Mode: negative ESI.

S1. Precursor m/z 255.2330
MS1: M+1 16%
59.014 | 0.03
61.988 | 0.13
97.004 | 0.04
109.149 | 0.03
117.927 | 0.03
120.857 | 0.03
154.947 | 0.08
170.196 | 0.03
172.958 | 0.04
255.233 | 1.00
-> Tentative composition C16H31O2-. Observed at 462 s. CE 35.

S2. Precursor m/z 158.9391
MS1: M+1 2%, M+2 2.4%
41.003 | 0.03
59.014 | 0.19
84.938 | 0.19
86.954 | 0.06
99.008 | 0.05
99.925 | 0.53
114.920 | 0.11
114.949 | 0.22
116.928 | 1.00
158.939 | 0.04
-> Likely inorganic or metal-containing ion. (p = 0.80). Observed at 463 s. CE 35.

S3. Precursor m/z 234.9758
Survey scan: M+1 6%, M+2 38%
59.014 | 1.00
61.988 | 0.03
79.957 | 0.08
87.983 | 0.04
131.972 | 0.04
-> Small ions: 59.014 C2H3O2-. Candidate ion formulas, none certain: C6H4ClN2O6-, score 0.19. Observed at 461 s. CE 35.

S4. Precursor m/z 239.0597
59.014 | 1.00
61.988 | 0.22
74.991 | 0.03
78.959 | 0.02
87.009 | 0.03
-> Tentative composition C8H15O6S-. Another ion of the same compound would help confirm this. (p = 0.72). Observed at 460 s. CE 35.
Assigned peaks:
- 59.014 C2H3O2-

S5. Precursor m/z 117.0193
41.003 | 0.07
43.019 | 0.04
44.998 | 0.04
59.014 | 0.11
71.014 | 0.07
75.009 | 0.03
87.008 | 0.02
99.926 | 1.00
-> Composition C4H5O4-; not identified further. Much of the strong signal is not assigned to this ion. The spectrum may be mixed. Observed at 463 s. CE 35.

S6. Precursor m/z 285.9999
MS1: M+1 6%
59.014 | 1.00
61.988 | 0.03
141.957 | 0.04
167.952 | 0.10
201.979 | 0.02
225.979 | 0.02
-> Small ions: 59.014 C2H3O2-. Candidate ion formulas, none certain: C5H10N3O7P2-, score 0.33; C6H10ClN3O6P-, score 0.16. Observed at 463 s. CE 35.

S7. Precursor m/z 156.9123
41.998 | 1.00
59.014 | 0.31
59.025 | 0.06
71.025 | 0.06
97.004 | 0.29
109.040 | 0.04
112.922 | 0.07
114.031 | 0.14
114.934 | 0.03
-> Unassigned. The spectrum may be mixed. Observed at 463 s. CE 35.

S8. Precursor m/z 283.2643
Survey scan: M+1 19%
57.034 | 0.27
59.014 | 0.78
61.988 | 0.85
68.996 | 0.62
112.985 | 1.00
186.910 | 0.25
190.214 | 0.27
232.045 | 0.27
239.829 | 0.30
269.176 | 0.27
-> Tentative composition C18H35O2-. Much of the strong signal is not assigned to this ion. Observed at 461 s. CE 35.

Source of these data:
Organism or sample type: Homo sapiens
Acquired on: Thermo Orbitrap Fusion Lumos Tribrid
Study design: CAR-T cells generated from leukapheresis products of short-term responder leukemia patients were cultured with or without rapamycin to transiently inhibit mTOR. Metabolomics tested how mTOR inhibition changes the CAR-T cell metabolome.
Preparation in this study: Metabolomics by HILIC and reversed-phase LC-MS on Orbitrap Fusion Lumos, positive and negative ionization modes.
Sample: health: leukemia, short-term responder to CD19 CAR T therapy; treatment: rapamycin (mTOR inhibitor); material: CAR-T cells; method: HILIC negative mode
Title: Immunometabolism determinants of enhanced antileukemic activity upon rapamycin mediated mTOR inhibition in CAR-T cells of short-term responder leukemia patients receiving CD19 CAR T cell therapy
